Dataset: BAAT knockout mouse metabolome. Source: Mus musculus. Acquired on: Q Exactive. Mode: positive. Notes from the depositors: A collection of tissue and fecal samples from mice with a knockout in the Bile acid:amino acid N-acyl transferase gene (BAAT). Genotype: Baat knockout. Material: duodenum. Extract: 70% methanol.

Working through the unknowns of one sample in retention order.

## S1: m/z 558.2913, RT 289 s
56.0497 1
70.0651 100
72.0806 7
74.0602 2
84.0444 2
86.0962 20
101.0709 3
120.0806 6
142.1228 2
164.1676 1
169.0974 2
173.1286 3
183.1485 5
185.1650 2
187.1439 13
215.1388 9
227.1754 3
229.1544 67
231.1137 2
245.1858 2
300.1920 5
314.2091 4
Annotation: C28H40N5O7+; most likely C28H39N5O7 as [M+H]+. No structure assigned.
Candidates for C28H39N5O7 [M+H]+, with the chance of each: CCC(C)C(NC(=O)C1CCCN1C(=O)C(C)NC(=O)C(Cc1ccccc1)NC(=O)C1CCC(=O)N1)C(=O)O (in silico): 12% | CC(C)CC(NC(=O)C1CCCN1C(=O)C(C)NC(=O)C(Cc1ccccc1)NC(=O)C1CCC(=O)N1)C(=O)O (in silico): 5% | none of these: 83%
Peaks: 300.1920: C14H26N3O4+ | 229.1544: C11H21N2O3+ | 215.1388: C10H19N2O3+ | 187.1439: C9H19N2O2+ | 183.1485: C10H19N2O+ | 120.0806: C8H10N+ | 86.0962: C5H12N+ | 72.0806: C4H10N+ | 70.0651: C4H8N+

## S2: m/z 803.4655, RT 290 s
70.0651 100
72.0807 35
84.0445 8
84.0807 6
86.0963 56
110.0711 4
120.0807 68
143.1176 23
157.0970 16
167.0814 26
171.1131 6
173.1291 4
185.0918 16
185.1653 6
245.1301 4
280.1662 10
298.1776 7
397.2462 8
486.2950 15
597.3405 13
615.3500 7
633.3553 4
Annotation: Tentative composition C39H63N8O10+.
Peaks: 633.3553: C26H49N8O10+ | 486.2950: C27H40N3O5+ | 397.2462: C20H29N8O+ | 298.1776: C15H20N7+ | 280.1662: C14H22N3O3+ | 185.1653: C10H21N2O+ | 185.0918: C8H13N2O3+ | 173.1291: C8H17N2O2+ | 171.1131: C8H15N2O2+ | 167.0814: C8H11N2O2+ | 157.0970: C7H13N2O2+ | 143.1176: C7H15N2O+ | 120.0807: C8H10N+ | 110.0711: C5H8N3+ | 86.0963: C5H12N+ | 84.0807: C5H10N+ | 84.0445: C4H6NO+ | 72.0807: C4H10N+ | 70.0651: C4H8N+

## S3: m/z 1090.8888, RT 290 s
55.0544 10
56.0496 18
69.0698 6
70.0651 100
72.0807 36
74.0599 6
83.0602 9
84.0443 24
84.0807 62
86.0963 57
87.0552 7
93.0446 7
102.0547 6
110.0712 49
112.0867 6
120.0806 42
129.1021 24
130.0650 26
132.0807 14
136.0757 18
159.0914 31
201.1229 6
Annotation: By mass alone: 159.0914 C10H11N2+, 136.0757 C8H10NO+, 132.0807 C9H10N+, 130.0650 C9H8N+, 129.1021 C6H13N2O+, 120.0806 C8H10N+, 112.0867 C5H10N3+, 110.0712 C5H8N3+, 102.0547 C4H8NO2+, 93.0446 C5H5N2+, 87.0552 C3H7N2O+, 86.0963 C5H12N+, 84.0807 C5H10N+, 84.0443 C4H6NO+, 83.0602 C4H7N2+, 74.0599 C3H8NO+, 72.0807 C4H10N+, 70.0651 C4H8N+, 69.0698 C5H9+, 56.0496 C3H6N+, 55.0544 C4H7+.

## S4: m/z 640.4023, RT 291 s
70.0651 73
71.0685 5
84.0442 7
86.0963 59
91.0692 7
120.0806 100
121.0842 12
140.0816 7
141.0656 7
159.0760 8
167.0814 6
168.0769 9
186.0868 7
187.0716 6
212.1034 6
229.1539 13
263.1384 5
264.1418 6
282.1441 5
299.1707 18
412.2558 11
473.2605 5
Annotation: C30H54N7O8+; most likely C30H53N7O8 as [M+H]+. No structure assigned.
Peaks: 473.2605: C21H37N4O8+ | 412.2558: C19H34N5O5+ | 282.1441: C13H20N3O4+ | 264.1418: C7H18N7O4+ | 263.1384: C14H19N2O3+ | 229.1539: C11H21N2O3+ | 212.1034: C9H14N3O3+ | 186.0868: C7H12N3O3+ | 168.0769: C7H10N3O2+ | 167.0814: C8H11N2O2+ | 159.0760: C6H11N2O3+ | 141.0656: C6H9N2O2+ | 140.0816: C6H10N3O+ | 120.0806: C8H10N+ | 86.0963: C5H12N+ | 84.0442: C4H6NO+ | 70.0651: C4H8N+

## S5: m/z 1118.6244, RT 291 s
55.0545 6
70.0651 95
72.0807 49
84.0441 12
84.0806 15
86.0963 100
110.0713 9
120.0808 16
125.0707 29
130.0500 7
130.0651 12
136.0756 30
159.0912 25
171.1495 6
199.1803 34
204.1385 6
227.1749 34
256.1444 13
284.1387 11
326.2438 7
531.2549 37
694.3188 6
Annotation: C56H84N11O13+; most likely C56H83N11O13 as [M+H]+. No structure assigned. Likely class: Polypeptides.
Candidates for C56H83N11O13 [M+H]+, with the chance of each: CC(C)CC(N)C(=O)NC(CC(C)C)C(=O)NC(C(=O)NC(C(=O)NC(Cc1ccc(O)cc1)C(=O)N1CCCC1C(=O)NC(Cc1c[nH]c2ccccc12)C(=O)NC(C(=O)NC(CCC(N)=O)C(=O)O)C(C)O)C(C)C)C(C)C (in silico): 16% | none of these: 84%
Peaks: 326.2438: C17H32N3O3+ | 284.1387: C16H18N3O2+ | 256.1444: C15H18N3O+ | 227.1749: C12H23N2O2+ | 204.1385: C13H18NO+ | 199.1803: C11H23N2O+ | 171.1495: C9H19N2O+ | 159.0912: C10H11N2+ | 136.0756: C8H10NO+ | 130.0651: C9H8N+ | 130.0500: C5H8NO3+ | 125.0707: C6H9N2O+ | 120.0808: C8H10N+ | 110.0713: C5H8N3+ | 86.0963: C5H12N+ | 84.0806: C5H10N+ | 84.0441: C4H6NO+ | 72.0807: C4H10N+ | 70.0651: C4H8N+ | 55.0545: C4H7+

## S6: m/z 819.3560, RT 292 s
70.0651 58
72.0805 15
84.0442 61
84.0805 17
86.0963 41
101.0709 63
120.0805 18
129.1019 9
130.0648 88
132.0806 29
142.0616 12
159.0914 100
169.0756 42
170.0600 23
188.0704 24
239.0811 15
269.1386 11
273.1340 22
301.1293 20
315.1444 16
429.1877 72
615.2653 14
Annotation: By mass alone: 159.0914 C10H11N2+, 132.0806 C9H10N+, 130.0648 C9H8N+, 129.1019 C6H13N2O+, 120.0805 C8H10N+, 101.0709 C4H9N2O+, 86.0963 C5H12N+, 84.0805 C5H10N+, 84.0442 C4H6NO+, 72.0805 C4H10N+, 70.0651 C4H8N+.

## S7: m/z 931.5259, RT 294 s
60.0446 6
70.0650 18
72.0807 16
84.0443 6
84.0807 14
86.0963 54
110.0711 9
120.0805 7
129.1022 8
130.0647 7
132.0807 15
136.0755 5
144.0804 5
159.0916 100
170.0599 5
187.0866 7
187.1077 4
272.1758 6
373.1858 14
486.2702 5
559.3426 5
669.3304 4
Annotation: C44H71N10O12+; most likely C44H70N10O12 as [M+H]+. No structure assigned.
Candidates for C44H70N10O12 [M+H]+, with the chance of each: CC(C)CC(NC(=O)C(CC(C)C)NC(=O)C(CO)NC(=O)CNC(=O)CNC(=O)C(CC(C)C)NC(=O)C(Cc1c[nH]c2ccccc12)NC(=O)C(NC(=O)C(N)CO)C(C)C)C(=O)O: 16% | none of these: 84%
Peaks: 669.3304: C27H45N10O10+ | 272.1758: C16H22N3O+ | 187.1077: C8H15N2O3+ | 187.0866: C11H11N2O+ | 170.0599: C11H8NO+ | 159.0916: C10H11N2+ | 144.0804: C10H10N+ | 136.0755: C8H10NO+ | 132.0807: C9H10N+ | 130.0647: C9H8N+ | 129.1022: C6H13N2O+ | 120.0805: C8H10N+ | 110.0711: C5H8N3+ | 86.0963: C5H12N+ | 84.0807: C5H10N+ | 84.0443: C4H6NO+ | 72.0807: C4H10N+ | 70.0650: C4H8N+ | 60.0446: C2H6NO+

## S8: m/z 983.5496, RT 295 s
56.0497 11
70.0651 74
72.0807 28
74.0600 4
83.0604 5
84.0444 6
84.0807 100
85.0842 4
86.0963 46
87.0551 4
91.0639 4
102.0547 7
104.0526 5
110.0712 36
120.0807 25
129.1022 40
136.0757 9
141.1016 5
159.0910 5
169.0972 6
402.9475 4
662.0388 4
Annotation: By mass alone: 169.0972 C8H13N2O2+, 159.0910 C10H11N2+, 136.0757 C8H10NO+, 129.1022 C6H13N2O+, 120.0807 C8H10N+, 110.0712 C5H8N3+, 102.0547 C4H8NO2+, 86.0963 C5H12N+, 84.0807 C5H10N+, 84.0444 C4H6NO+, 72.0807 C4H10N+, 70.0651 C4H8N+, 56.0497 C3H6N+.

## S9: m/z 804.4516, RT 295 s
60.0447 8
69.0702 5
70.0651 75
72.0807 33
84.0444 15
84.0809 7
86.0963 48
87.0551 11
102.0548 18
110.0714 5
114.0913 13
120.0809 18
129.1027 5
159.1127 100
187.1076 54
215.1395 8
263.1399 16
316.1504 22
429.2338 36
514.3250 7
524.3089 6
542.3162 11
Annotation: Tentative composition C39H62N7O11+.
Candidates for C39H61N7O11 [M+H]+, with the chance of each: CCC(C)C(NC(=O)C(CCC(=O)O)NC(=O)C(NC(=O)C(N)CO)C(C)C)C(=O)NC(C(=O)N1CCCC1C(=O)NC(Cc1ccccc1)C(=O)O)C(C)CC (in silico): 12% | none of these: 88%
Peaks: 542.3162: C25H44N5O8+ | 215.1395: C10H19N2O3+ | 187.1076: C8H15N2O3+ | 159.1127: C7H15N2O2+ | 129.1027: C6H13N2O+ | 120.0809: C8H10N+ | 114.0913: C6H12NO+ | 110.0714: C5H8N3+ | 102.0548: C4H8NO2+ | 87.0551: C3H7N2O+ | 86.0963: C5H12N+ | 84.0809: C5H10N+ | 84.0444: C4H6NO+ | 72.0807: C4H10N+ | 70.0651: C4H8N+ | 69.0702: C5H9+ | 60.0447: C2H6NO+

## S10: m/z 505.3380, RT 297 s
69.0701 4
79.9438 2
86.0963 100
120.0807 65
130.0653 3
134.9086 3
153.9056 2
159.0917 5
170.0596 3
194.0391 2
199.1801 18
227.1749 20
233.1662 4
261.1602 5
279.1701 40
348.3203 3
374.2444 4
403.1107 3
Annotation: [M+H]+ of C27H44N4O5; a weak lead is CC(C)CC(N)C(=O)NC(CC(C)C)C(=O)NC(CC(C)C)C(=O)NC(Cc1ccccc1)C(=O)O or something close to it. Likely class: Polypeptides.
Candidates for C27H44N4O5 [M+H]+, with the chance of each: CC(C)CC(N)C(=O)NC(CC(C)C)C(=O)NC(CC(C)C)C(=O)NC(Cc1ccccc1)C(=O)O: 15% | CCC(C)C(N)C(=O)NC(C(=O)NC(C(=O)NC(Cc1ccccc1)C(=O)O)C(C)CC)C(C)CC: 6% | none of these: 79%
Peaks: 374.2444: C21H32N3O3+ | 279.1701: C15H23N2O3+ | 261.1602: C15H21N2O2+ | 227.1749: C12H23N2O2+ | 199.1801: C11H23N2O+ | 159.0917: C10H11N2+ | 120.0807: C8H10N+ | 86.0963: C5H12N+ | 69.0701: C5H9+

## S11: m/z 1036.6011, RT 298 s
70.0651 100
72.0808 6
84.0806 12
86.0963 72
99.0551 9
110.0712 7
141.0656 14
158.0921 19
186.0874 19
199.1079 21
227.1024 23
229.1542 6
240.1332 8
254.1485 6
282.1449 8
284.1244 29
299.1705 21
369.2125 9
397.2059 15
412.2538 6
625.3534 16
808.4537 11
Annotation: By mass alone: 158.0921 C6H12N3O2+, 141.0656 C6H9N2O2+, 110.0712 C5H8N3+, 99.0551 C4H7N2O+, 86.0963 C5H12N+, 84.0806 C5H10N+, 72.0808 C4H10N+, 70.0651 C4H8N+.

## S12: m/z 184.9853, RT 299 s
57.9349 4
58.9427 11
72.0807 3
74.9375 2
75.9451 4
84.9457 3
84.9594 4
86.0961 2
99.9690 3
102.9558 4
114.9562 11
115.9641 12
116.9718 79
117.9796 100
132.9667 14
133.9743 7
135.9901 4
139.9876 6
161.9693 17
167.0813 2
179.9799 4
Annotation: Likely inorganic or metal-containing ion.

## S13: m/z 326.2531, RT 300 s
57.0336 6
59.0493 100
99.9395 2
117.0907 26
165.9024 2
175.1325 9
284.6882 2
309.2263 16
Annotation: Likely PPG (5), CC(O)COC(C)COC(C)COC(C)COC(C)CO (C15H32O6, [M+NH4]+). Likely class: Organooxygen compounds.
Candidates for C15H32O6 [M+NH4]+, with the chance of each: PPG (5), CC(O)COC(C)COC(C)COC(C)COC(C)CO: 71% | OCCCOCCCOCCCOCCCOCCCO: 9% | CC(O)COCC(C)OC(C)COCC(C)OC(C)CO: 3% | none of these: 17%
Peaks: 309.2263: C15H33O6+ (loss of NH3) | 175.1325: C9H19O3+ | 117.0907: C6H13O2+ | 59.0493: C3H7O+ | 57.0336: C3H5O+

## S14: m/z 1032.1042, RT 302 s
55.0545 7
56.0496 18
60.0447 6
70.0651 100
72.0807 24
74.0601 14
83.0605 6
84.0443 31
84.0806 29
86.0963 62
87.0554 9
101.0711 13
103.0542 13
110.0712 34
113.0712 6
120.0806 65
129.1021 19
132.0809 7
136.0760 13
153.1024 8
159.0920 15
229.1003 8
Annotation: By mass alone: 159.0920 C10H11N2+, 153.1024 C8H13N2O+, 136.0760 C8H10NO+, 132.0809 C9H10N+, 129.1021 C6H13N2O+, 120.0806 C8H10N+, 113.0712 C5H9N2O+, 110.0712 C5H8N3+, 103.0542 C8H7+, 101.0711 C4H9N2O+, 87.0554 C3H7N2O+, 86.0963 C5H12N+, 84.0806 C5H10N+, 84.0443 C4H6NO+, 83.0605 C4H7N2+, 74.0601 C3H8NO+, 72.0807 C4H10N+, 70.0651 C4H8N+, 60.0447 C2H6NO+, 56.0496 C3H6N+, 55.0545 C4H7+.

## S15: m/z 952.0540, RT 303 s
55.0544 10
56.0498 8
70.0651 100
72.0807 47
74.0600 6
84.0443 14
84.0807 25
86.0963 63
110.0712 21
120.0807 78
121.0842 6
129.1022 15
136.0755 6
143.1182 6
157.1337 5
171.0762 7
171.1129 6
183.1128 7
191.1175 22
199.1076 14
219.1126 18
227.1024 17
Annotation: By mass alone: 171.1129 C8H15N2O2+, 171.0762 C7H11N2O3+, 157.1337 C8H17N2O+, 143.1182 C7H15N2O+, 136.0755 C8H10NO+, 129.1022 C6H13N2O+, 120.0807 C8H10N+, 110.0712 C5H8N3+, 86.0963 C5H12N+, 84.0807 C5H10N+, 84.0443 C4H6NO+, 74.0600 C3H8NO+, 72.0807 C4H10N+, 70.0651 C4H8N+, 56.0498 C3H6N+, 55.0544 C4H7+.

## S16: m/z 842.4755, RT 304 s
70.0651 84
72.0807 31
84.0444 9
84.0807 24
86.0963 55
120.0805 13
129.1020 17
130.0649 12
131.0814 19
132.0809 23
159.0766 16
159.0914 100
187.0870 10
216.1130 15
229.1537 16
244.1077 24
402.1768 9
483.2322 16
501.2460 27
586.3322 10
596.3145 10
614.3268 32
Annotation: By mass alone: 159.0914 C10H11N2+, 159.0766 C6H11N2O3+, 132.0809 C9H10N+, 131.0814 C5H11N2O2+, 130.0649 C9H8N+, 129.1020 C6H13N2O+, 120.0805 C8H10N+, 86.0963 C5H12N+, 84.0807 C5H10N+, 84.0444 C4H6NO+, 72.0807 C4H10N+, 70.0651 C4H8N+.

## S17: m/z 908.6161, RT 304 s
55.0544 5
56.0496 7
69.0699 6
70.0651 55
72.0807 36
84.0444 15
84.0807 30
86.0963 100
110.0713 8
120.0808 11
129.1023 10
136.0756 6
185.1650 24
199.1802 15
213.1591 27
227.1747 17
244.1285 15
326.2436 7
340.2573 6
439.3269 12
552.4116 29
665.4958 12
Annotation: By mass alone: 136.0756 C8H10NO+, 129.1023 C6H13N2O+, 120.0808 C8H10N+, 110.0713 C5H8N3+, 86.0963 C5H12N+, 84.0807 C5H10N+, 84.0444 C4H6NO+, 72.0807 C4H10N+, 70.0651 C4H8N+, 69.0699 C5H9+, 56.0496 C3H6N+, 55.0544 C4H7+.

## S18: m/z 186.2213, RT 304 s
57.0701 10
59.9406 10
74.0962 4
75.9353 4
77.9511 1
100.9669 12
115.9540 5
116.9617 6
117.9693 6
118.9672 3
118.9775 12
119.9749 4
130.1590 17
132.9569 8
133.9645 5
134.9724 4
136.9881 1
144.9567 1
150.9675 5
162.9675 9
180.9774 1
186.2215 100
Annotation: Ion formula C12H28N+; adduct and structure open.

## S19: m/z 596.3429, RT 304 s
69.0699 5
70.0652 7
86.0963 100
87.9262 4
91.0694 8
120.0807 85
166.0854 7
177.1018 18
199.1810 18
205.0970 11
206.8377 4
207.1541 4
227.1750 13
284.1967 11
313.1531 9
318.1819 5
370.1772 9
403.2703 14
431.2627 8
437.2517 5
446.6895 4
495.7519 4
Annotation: Tentative composition C32H46N5O6+.
Peaks: 403.2703: C22H35N4O3+ | 284.1967: C14H26N3O3+ | 227.1750: C12H23N2O2+ | 205.0970: C11H13N2O2+ | 199.1810: C11H23N2O+ | 177.1018: C10H13N2O+ | 166.0854: C9H12NO2+ | 120.0807: C8H10N+ | 86.0963: C5H12N+ | 70.0652: C4H8N+ | 69.0699: C5H9+

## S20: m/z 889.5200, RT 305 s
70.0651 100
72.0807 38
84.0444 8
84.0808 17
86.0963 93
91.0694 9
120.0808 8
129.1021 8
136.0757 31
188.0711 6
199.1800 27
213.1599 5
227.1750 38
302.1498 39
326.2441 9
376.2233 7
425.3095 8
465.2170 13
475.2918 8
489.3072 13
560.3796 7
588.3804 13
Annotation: [M+H]+ of C47H68N8O9; a weak lead is CC(C)CC(N)C(=O)NC(CC(C)C)C(=O)NC(C(=O)NC(C(=O)NC(Cc1ccc(O)cc1)C(=O)N1CCCC1C(=O)NC(Cc1c[nH]c2ccccc12)C(=O)O)C(C)C)C(C)C or something close to it.
Candidates for C47H68N8O9 [M+H]+, with the chance of each: CC(C)CC(N)C(=O)NC(CC(C)C)C(=O)NC(C(=O)NC(C(=O)NC(Cc1ccc(O)cc1)C(=O)N1CCCC1C(=O)NC(Cc1c[nH]c2ccccc12)C(=O)O)C(C)C)C(C)C: 61% | none of these: 39%
Peaks: 465.2170: C30H29N2O3+ | 425.3095: C21H45O8+ | 326.2441: C17H32N3O3+ | 302.1498: C16H20N3O3+ | 227.1750: C12H23N2O2+ | 213.1599: C11H21N2O2+ | 199.1800: C11H23N2O+ | 188.0711: C11H10NO2+ | 136.0757: C8H10NO+ | 129.1021: C6H13N2O+ | 120.0808: C8H10N+ | 86.0963: C5H12N+ | 84.0808: C5H10N+ | 84.0444: C4H6NO+ | 72.0807: C4H10N+ | 70.0651: C4H8N+

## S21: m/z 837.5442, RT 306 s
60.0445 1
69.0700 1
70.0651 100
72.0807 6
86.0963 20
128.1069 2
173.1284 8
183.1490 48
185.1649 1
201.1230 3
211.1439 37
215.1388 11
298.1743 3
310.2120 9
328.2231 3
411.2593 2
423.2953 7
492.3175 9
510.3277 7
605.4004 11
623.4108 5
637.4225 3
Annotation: Tentative composition C41H73N8O10+.
Peaks: 623.4108: C31H55N6O7+ | 310.2120: C16H28N3O3+ | 215.1388: C10H19N2O3+ | 211.1439: C11H19N2O2+ | 183.1490: C10H19N2O+ | 173.1284: C8H17N2O2+ | 86.0963: C5H12N+ | 72.0807: C4H10N+ | 70.0651: C4H8N+

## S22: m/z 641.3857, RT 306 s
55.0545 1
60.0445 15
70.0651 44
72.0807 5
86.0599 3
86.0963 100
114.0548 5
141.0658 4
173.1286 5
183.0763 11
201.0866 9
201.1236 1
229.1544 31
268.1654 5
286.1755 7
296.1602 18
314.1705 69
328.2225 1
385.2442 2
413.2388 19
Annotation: C30H53N6O9+; most likely C30H52N6O9 as [M+H]+. No structure assigned.
Peaks: 413.2388: C19H33N4O6+ | 314.1705: C14H24N3O5+ | 296.1602: C14H22N3O4+ | 286.1755: C13H24N3O4+ | 268.1654: C13H22N3O3+ | 229.1544: C11H21N2O3+ | 201.0866: C8H13N2O4+ | 183.0763: C8H11N2O3+ | 173.1286: C8H17N2O2+ | 141.0658: C6H9N2O2+ | 114.0548: C5H8NO2+ | 86.0963: C5H12N+ | 72.0807: C4H10N+ | 70.0651: C4H8N+ | 60.0445: C2H6NO+
